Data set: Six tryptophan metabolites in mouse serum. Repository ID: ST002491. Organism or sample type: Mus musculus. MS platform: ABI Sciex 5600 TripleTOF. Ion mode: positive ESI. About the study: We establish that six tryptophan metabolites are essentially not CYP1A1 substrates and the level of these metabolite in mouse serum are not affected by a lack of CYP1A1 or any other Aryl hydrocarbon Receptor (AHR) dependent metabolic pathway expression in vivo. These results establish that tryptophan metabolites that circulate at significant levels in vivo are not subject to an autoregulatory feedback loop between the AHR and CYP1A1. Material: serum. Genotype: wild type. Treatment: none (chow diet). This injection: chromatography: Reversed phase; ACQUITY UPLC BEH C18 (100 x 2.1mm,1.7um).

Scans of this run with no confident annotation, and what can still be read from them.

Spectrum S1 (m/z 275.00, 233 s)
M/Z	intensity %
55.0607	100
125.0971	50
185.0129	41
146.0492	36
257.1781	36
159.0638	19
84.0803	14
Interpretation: Reads as inorganic or metal-containing ion. A better scan would help confirm this.

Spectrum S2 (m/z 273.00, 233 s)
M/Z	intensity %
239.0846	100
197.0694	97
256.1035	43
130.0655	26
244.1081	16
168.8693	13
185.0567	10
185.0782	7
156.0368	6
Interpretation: Reads as inorganic or metal-containing ion. A better scan would help confirm this.

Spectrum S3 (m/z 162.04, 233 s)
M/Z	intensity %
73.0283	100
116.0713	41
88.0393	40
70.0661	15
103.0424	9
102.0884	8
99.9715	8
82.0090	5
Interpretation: Small ions: 88.0393 C3H6NO2+, 73.0283 C3H5O2+.
